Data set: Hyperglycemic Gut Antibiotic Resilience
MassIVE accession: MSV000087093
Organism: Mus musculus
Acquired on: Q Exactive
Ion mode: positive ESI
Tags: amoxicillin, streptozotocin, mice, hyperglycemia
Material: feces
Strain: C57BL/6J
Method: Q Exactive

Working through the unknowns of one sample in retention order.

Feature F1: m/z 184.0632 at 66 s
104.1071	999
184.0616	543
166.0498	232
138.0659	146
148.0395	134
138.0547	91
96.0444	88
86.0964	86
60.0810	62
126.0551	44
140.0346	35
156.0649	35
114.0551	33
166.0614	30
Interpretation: Losses from the precursor: SO3 to 104.1071. By mass alone: 104.1071 C5H14NO+, 86.0964 C5H12N+, 60.0810 C3H10N+. Possible markers: 104.1071 (choline). Candidate ion formulas, none certain: C5H14NO4S+ (43% of fragment height). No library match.

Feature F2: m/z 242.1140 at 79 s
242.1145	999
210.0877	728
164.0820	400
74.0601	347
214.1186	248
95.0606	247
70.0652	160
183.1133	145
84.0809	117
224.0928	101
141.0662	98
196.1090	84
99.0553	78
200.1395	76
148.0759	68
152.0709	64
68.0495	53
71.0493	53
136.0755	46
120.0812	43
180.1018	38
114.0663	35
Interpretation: Ion C10H16N3O4+, likely [M+H]+ of C10H15N3O4; structure open. Likely class: Carboxylic acids and derivatives.
Fragment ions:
68.0495 C4H6N+
70.0652 C4H8N+
71.0493 C4H7O+
74.0601 C3H8NO+
84.0809 C5H10N+
95.0606 C5H7N2+
99.0553 C4H7N2O+
114.0663 C4H8N3O+
120.0812 C8H10N+
136.0755 C8H10NO+
141.0662 C6H9N2O2+
148.0759 C9H10NO+ (loss of CH6N2O3)
152.0709 C8H10NO2+ (loss of C2H6N2O2)
164.0820 C8H10N3O+ (loss of C2H6O3)
183.1133 C9H15N2O2+ (loss of CHNO2)
196.1090 C9H14N3O2+ (loss of CH2O2)
210.0877 C9H12N3O3+ (loss of CH4O)
214.1186 C9H16N3O3+ (loss of CO)
242.1145 C10H16N3O4+ precursor
Ranked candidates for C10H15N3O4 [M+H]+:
0.08 COCC(NC(=O)C1CCCN1C#N)C(=O)O (in silico)
0.04 2-imino-3-methylene-5-(carboxy-threoninyl)pyrrolidine, C=C1CC(C(=O)NC(C(=O)O)C(C)O)NC1=N
0.88 other

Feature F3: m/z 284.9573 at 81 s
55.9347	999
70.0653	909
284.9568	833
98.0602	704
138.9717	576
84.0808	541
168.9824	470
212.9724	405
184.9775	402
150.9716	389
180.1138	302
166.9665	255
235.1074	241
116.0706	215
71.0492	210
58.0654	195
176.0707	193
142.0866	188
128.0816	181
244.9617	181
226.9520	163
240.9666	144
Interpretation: Likely iron adduct ion: FeC8H7NO7+.

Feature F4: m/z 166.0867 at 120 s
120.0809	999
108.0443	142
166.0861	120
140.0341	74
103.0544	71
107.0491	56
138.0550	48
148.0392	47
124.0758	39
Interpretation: [M+H]+ of C9H11NO2, probably Phenylalanine, NC(Cc1ccccc1)C(=O)O.
Fragment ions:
103.0544 C8H7+ (loss of CH5NO2)
107.0491 C7H7O+ (loss of C2H5NO)
108.0443 C6H6NO+ (loss of C3H6O)
120.0809 C8H10N+ phenylalanine immonium
138.0550 C7H8NO2+ (loss of C2H4)
166.0861 C9H12NO2+ precursor
Ranked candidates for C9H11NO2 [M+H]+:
0.75 Phenylalanine, NC(Cc1ccccc1)C(=O)O
0.25 other

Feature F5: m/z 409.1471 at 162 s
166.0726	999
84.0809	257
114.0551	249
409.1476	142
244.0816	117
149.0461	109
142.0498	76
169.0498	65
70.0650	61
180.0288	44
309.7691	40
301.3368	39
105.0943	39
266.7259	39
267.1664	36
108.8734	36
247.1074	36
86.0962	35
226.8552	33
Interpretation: By mass alone: 142.0498 C6H8NO3+, 114.0551 C5H8NO2+, 84.0809 C5H10N+, 70.0650 C4H8N+. Possible markers: 84.0809 (lysine or pipecolate immonium). Formula: undetermined. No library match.

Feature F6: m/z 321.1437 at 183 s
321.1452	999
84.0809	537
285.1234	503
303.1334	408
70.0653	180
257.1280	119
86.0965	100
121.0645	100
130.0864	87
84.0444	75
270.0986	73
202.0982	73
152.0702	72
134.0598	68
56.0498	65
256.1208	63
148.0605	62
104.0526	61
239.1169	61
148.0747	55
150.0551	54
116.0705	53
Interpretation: Losses from the precursor: H2O to 303.1334, 2 H2O to 285.1234, CH2O2 + H2O to 257.1280. Candidate ion formulas, none certain: C16H21N2O5+ (96% of fragment height). The first would be C16H20N2O5 as [M+H]+. If C16H21N2O5+: fragment formulas: 303.1334 C16H19N2O4+, 285.1234 C16H17N2O3+, 257.1280 C15H17N2O2+, 239.1169 C15H15N2O+, 152.0702 C8H10NO2+, 150.0551 C8H8NO2+, 148.0747 C9H10NO+, 148.0605 C5H10NO4+, 134.0598 C8H8NO+, 130.0864 C6H12NO2+, 121.0645 C8H9O+, 116.0705 C5H10NO2+, 86.0965 C5H12N+, 84.0809 C5H10N+, 84.0444 C4H6NO+, 70.0653 C4H8N+, 56.0498 C3H6N+. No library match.

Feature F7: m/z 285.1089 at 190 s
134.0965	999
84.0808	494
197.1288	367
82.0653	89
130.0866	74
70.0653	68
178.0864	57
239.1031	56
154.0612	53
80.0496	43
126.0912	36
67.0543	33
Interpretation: Candidate ion formulas, none certain: C12H17N2O6+ (100% of fragment height). The first would be C12H16N2O6 as [M+H]+. If C12H17N2O6+: fragment formulas: 239.1031 C11H15N2O4+, 197.1288 C10H17N2O2+, 178.0864 C10H12NO2+, 134.0965 C9H12N+, 130.0866 C6H12NO2+, 84.0808 C5H10N+, 82.0653 C5H8N+, 80.0496 C5H6N+, 70.0653 C4H8N+. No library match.

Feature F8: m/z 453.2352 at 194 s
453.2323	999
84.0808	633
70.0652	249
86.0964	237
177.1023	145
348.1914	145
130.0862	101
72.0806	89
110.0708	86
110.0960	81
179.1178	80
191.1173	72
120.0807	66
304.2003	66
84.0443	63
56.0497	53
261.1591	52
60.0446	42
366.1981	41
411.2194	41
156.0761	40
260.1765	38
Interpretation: By mass alone: 120.0807 C8H10N+, 86.0964 C5H12N+, 84.0808 C5H10N+, 84.0443 C4H6NO+, 72.0806 C4H10N+, 70.0652 C4H8N+, 60.0446 C2H6NO+, 56.0497 C3H6N+. Possible markers: 86.0964 (leucine or isoleucine immonium), 84.0808 (lysine or pipecolate immonium), 70.0652 (proline immonium). Formula: undetermined. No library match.

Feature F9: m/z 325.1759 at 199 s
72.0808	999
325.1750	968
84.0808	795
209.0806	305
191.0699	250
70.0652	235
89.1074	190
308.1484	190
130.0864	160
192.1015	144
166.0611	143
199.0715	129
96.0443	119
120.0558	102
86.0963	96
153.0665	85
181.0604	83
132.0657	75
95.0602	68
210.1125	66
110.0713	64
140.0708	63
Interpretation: Ion C16H25N2O5+, likely [M+H]+ of C16H24N2O5; structure open.
Fragment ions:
70.0652 C4H8N+
72.0808 C4H10N+
84.0808 C5H10N+
86.0963 C5H12N+
89.1074 C4H13N2+
95.0602 C5H7N2+
96.0443 C5H6NO+
130.0864 C6H12NO2+
132.0657 C5H10NO3+
140.0708 C7H10NO2+
153.0665 C7H9N2O2+
181.0604 C8H9N2O3+
191.0699 C11H11O3+
192.1015 C11H14NO2+
199.0715 C8H11N2O4+
209.0806 C11H13O4+
210.1125 C11H16NO3+
308.1484 C16H22NO5+ (loss of NH3)
325.1750 C16H25N2O5+ precursor

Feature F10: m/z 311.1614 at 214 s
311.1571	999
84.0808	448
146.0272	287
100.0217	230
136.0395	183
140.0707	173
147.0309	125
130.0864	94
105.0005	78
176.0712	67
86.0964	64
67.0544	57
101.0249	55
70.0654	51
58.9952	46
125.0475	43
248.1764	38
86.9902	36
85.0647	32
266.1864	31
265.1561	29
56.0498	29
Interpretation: By mass alone: 86.0964 C5H12N+, 84.0808 C5H10N+, 70.0654 C4H8N+, 67.0544 C5H7+, 56.0498 C3H6N+. Possible markers: 84.0808 (lysine or pipecolate immonium). Formula: undetermined. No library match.

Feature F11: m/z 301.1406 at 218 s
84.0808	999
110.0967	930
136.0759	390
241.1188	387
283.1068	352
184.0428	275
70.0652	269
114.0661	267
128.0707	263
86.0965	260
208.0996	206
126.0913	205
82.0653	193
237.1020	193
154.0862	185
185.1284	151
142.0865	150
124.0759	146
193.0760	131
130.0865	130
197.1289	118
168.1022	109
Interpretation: Best ion formula, uncertain: C13H21N2O6+. This ion alone may not settle the call.
Fragment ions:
70.0652 C4H8N+
82.0653 C5H8N+
84.0808 C5H10N+
86.0965 C5H12N+
110.0967 C7H12N+
124.0759 C7H10NO+
126.0913 C7H12NO+
128.0707 C6H10NO2+
130.0865 C6H12NO2+
136.0759 C8H10NO+
142.0865 C7H12NO2+
154.0862 C8H12NO2+
168.1022 C9H14NO2+
185.1284 C9H17N2O2+
197.1289 C10H17N2O2+
241.1188 C11H17N2O4+ (loss of C2H4O2)

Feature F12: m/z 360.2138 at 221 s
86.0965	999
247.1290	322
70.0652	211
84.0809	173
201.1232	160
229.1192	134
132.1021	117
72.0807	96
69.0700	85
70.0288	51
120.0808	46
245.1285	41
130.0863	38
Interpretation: [M+H]+ of C16H29N3O6; a weak lead is Leu-Asp-Ile, CCC(C)C(NC(=O)C(CC(=O)O)NC(=O)C(N)CC(C)C)C(=O)O or something close to it.
Fragment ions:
69.0700 C5H9+
70.0288 C3H4NO+
70.0652 C4H8N+
72.0807 C4H10N+
84.0809 C5H10N+
86.0965 C5H12N+
120.0808 C8H10N+
132.1021 C6H14NO2+
201.1232 C9H17N2O3+
229.1192 C10H17N2O4+
245.1285 C14H17N2O2+
247.1290 C10H19N2O5+
Ranked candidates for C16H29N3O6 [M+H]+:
0.11 Ile-Asp-Ile, CCC(C)C(N)C(=O)NC(CC(=O)O)C(=O)NC(C(=O)O)C(C)CC
0.08 Leu-Asp-Leu, CC(C)CC(N)C(=O)NC(CC(=O)O)C(=O)NC(CC(C)C)C(=O)O
0.07 Leu-Asp-Ile, CCC(C)C(NC(=O)C(CC(=O)O)NC(=O)C(N)CC(C)C)C(=O)O
0.06 Ile-Asp-Leu, CCC(C)C(N)C(=O)NC(CC(=O)O)C(=O)NC(CC(C)C)C(=O)O
0.68 other

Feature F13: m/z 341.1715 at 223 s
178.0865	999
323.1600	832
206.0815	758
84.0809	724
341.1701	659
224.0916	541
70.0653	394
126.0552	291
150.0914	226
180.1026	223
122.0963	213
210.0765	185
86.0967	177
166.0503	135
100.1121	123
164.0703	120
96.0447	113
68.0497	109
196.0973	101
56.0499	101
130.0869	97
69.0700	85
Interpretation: Ion C16H25N2O6+, likely [M+H]+ of C16H24N2O6; structure open.
Fragment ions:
56.0499 C3H6N+
68.0497 C4H6N+
69.0700 C5H9+
70.0653 C4H8N+
84.0809 C5H10N+
86.0967 C5H12N+
96.0447 C5H6NO+
100.1121 C6H14N+
122.0963 C8H12N+
126.0552 C6H8NO2+
130.0869 C6H12NO2+
150.0914 C9H12NO+
164.0703 C9H10NO2+
166.0503 C8H8NO3+
178.0865 C10H12NO2+
180.1026 C10H14NO2+
196.0973 C10H14NO3+
206.0815 C11H12NO3+
210.0765 C10H12NO4+
224.0916 C11H14NO4+
323.1600 C16H23N2O5+ (loss of H2O)
341.1701 C16H25N2O6+ precursor
Ranked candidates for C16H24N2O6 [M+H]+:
0.13 Miridesap, O=C(O)C1CCCN1C(=O)CCCCC(=O)N1CCCC1C(=O)O
0.87 other

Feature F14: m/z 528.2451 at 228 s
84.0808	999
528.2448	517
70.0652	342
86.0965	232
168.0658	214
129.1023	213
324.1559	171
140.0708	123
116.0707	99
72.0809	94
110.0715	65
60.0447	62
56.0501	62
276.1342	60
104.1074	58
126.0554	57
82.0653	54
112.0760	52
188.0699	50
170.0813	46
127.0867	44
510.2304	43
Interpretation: By mass alone: 116.0707 C5H10NO2+, 104.1074 C5H14NO+, 86.0965 C5H12N+, 84.0808 C5H10N+, 82.0653 C5H8N+, 72.0809 C4H10N+, 70.0652 C4H8N+, 60.0447 C2H6NO+, 56.0501 C3H6N+. Possible markers: 84.0808 (lysine or pipecolate immonium), 70.0652 (proline immonium). Formula: undetermined. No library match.

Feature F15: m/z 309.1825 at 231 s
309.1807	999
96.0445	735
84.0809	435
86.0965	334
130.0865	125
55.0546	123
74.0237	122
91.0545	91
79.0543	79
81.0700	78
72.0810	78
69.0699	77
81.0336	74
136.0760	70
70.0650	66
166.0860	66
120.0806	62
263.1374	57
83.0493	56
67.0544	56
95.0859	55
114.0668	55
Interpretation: Best ion formula, uncertain: C16H25N2O4+. A better scan would help confirm this.
Fragment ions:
55.0546 C4H7+
67.0544 C5H7+
69.0699 C5H9+
70.0650 C4H8N+
72.0810 C4H10N+
74.0237 C2H4NO2+
79.0543 C6H7+
81.0336 C5H5O+
81.0700 C6H9+
83.0493 C5H7O+
84.0809 C5H10N+
86.0965 C5H12N+
91.0545 C7H7+
95.0859 C7H11+
96.0445 C5H6NO+
120.0806 C8H10N+
130.0865 C6H12NO2+
136.0760 C8H10NO+
166.0860 C9H12NO2+
263.1374 C14H19N2O3+ (loss of C2H6O)
309.1807 C16H25N2O4+ precursor

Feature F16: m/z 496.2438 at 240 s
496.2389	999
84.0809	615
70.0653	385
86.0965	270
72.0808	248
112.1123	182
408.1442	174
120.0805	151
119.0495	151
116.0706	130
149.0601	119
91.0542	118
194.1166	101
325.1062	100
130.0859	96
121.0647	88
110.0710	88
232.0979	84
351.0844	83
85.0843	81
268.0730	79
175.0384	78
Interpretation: By mass alone: 116.0706 C5H10NO2+, 112.1123 C7H14N+, 91.0542 C7H7+, 86.0965 C5H12N+, 84.0809 C5H10N+, 72.0808 C4H10N+, 70.0653 C4H8N+. Possible markers: 91.0542 (benzyl or tropylium), 86.0965 (leucine or isoleucine immonium), 84.0809 (lysine or pipecolate immonium). Candidate ion formulas, none certain: C27H34N3O6+ (96% of fragment height). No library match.

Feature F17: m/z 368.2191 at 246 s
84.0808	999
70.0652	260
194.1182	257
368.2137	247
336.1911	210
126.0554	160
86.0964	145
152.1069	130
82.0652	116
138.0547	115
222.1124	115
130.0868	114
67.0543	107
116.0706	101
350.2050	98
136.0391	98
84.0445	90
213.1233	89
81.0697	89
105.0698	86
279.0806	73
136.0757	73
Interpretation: Losses from the precursor: CH4O to 336.1911. Candidate ion formulas, none certain: C18H30N3O5+ (96% of fragment height). The first would be C18H29N3O5 as [M+H]+. If C18H30N3O5+: peaks explained: 350.2050 C18H28N3O4+, 336.1911 C17H26N3O4+, 222.1124 C12H16NO3+, 213.1233 C10H17N2O3+, 194.1182 C11H16NO2+, 152.1069 C9H14NO+, 138.0547 C7H8NO2+, 136.0757 C8H10NO+, 136.0391 C7H6NO2+, 130.0868 C6H12NO2+, 126.0554 C6H8NO2+, 116.0706 C5H10NO2+, 105.0698 C8H9+, 86.0964 C5H12N+, 84.0808 C5H10N+, 84.0445 C4H6NO+, 82.0652 C5H8N+, 81.0697 C6H9+, 70.0652 C4H8N+, 67.0543 C5H7+. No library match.

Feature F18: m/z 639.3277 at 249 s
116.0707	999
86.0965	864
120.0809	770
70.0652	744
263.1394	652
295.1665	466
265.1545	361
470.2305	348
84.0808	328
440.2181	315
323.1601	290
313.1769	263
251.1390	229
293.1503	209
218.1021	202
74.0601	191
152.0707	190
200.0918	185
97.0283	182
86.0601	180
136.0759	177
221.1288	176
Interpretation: Ion C30H47N4O11+, likely [M+H]+ of C30H46N4O11; structure open.
Fragment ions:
70.0652 C4H8N+
74.0601 C3H8NO+
84.0808 C5H10N+
86.0601 C4H8NO+
86.0965 C5H12N+
97.0283 C5H5O2+
116.0707 C5H10NO2+
120.0809 C8H10N+
136.0759 C8H10NO+
152.0707 C8H10NO2+
200.0918 C9H14NO4+
218.1021 C9H16NO5+
221.1288 C12H17N2O2+
251.1390 C13H19N2O3+
263.1394 C14H19N2O3+
265.1545 C14H21N2O3+
293.1503 C15H21N2O4+
295.1665 C15H23N2O4+
313.1769 C15H25N2O5+
323.1601 C16H23N2O5+
Ranked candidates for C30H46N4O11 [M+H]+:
0.11 CC(C)CC(NC(=O)C(NCC(=O)C(O)C(O)C(O)CO)C(C)O)C(=O)NC(Cc1ccccc1)C(=O)N1CCCC1C(=O)O (in silico)
0.10 CCC(C)C(NC(=O)C(NCC(=O)C(O)C(O)C(O)CO)C(C)O)C(=O)NC(Cc1ccccc1)C(=O)N1CCCC1C(=O)O (in silico)
0.79 other

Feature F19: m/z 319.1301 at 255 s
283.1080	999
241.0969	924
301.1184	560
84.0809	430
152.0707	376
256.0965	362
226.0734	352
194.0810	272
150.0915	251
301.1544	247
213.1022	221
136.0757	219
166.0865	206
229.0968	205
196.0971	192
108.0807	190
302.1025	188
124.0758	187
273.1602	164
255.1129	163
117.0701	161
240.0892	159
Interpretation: Ion C16H19N2O5+, likely [M+H]+ of C16H18N2O5; structure open.
Fragment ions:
84.0809 C5H10N+
108.0807 C7H10N+
117.0701 C9H9+
124.0758 C7H10NO+
136.0757 C8H10NO+
150.0915 C9H12NO+
152.0707 C8H10NO2+
166.0865 C9H12NO2+
194.0810 C10H12NO3+
196.0971 C10H14NO3+
213.1022 C13H13N2O+
229.0968 C13H13N2O2+ (loss of C3H6O3)
241.0969 C14H13N2O2+ (loss of C2H6O3)
255.1129 C15H15N2O2+ (loss of CH2O2 + H2O)
256.0965 C15H14NO3+ (loss of CH5NO2)
283.1080 C16H15N2O3+ (loss of 2 H2O)
301.1184 C16H17N2O4+ (loss of H2O)
302.1025 C16H16NO5+ (loss of NH3)

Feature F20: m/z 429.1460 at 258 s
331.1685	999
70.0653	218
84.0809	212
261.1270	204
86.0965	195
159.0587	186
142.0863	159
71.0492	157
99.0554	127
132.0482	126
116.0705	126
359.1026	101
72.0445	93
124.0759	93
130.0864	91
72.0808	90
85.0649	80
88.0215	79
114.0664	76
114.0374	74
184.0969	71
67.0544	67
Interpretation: [M+H]+ of C15H29N2O8PS; a weak lead is butanoyl-4'-phosphopantetheine, CCCC(=O)SCCNC(=O)CCNC(=O)C(O)C(C)(C)COP(=O)(O)O or something close to it. Likely class: Carboxylic acids and derivatives.
Fragment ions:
67.0544 C5H7+
70.0653 C4H8N+
71.0492 C4H7O+
72.0445 C3H6NO+
72.0808 C4H10N+
84.0809 C5H10N+
85.0649 C5H9O+
86.0965 C5H12N+
88.0215 C3H6NS+
99.0554 C4H7N2O+
114.0374 C5H8NS+
116.0705 C5H10NO2+
124.0759 C7H10NO+
130.0864 C6H12NO2+
132.0482 C5H10NOS+
142.0863 C7H12NO2+
159.0587 C6H11N2OS+
184.0969 C9H14NO3+
331.1685 C15H27N2O4S+ (loss of H3PO4)
359.1026 C11H24N2O7PS+ (loss of C4H6O)
Ranked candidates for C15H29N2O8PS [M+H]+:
0.36 butanoyl-4'-phosphopantetheine, CCCC(=O)SCCNC(=O)CCNC(=O)C(O)C(C)(C)COP(=O)(O)O
0.64 other

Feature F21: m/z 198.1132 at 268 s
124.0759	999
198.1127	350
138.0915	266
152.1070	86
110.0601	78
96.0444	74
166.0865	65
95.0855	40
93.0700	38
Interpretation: Ion C10H16NO3+, likely [M+H]+ of C10H15NO3; structure open.
Fragment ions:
96.0444 C5H6NO+
110.0601 C6H8NO+ (loss of C4H8O2)
124.0759 C7H10NO+ (loss of C3H6O2)
138.0915 C8H12NO+ (loss of C2H4O2)
152.1070 C9H14NO+ (loss of CH2O2)
166.0865 C9H12NO2+ (loss of CH4O)
198.1127 C10H16NO3+ precursor

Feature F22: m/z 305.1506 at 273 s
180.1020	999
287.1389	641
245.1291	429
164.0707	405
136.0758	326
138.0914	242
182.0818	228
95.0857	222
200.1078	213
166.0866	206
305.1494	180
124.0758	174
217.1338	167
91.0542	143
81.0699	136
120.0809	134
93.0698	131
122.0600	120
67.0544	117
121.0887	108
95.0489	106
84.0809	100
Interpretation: Ion C16H21N2O4+, likely [M+H]+ of C16H20N2O4; structure open.
Fragment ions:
67.0544 C5H7+
81.0699 C6H9+
84.0809 C5H10N+
91.0542 C7H7+
93.0698 C7H9+
95.0489 C6H7O+
95.0857 C7H11+
120.0809 C8H10N+
122.0600 C7H8NO+
124.0758 C7H10NO+
136.0758 C8H10NO+
138.0914 C8H12NO+
164.0707 C9H10NO2+
166.0866 C9H12NO2+
180.1020 C10H14NO2+
182.0818 C9H12NO3+
200.1078 C13H14NO+
217.1338 C13H17N2O+ (loss of C3H4O3)
245.1291 C14H17N2O2+ (loss of C2H4O2)
287.1389 C16H19N2O3+ (loss of H2O)
305.1494 C16H21N2O4+ precursor
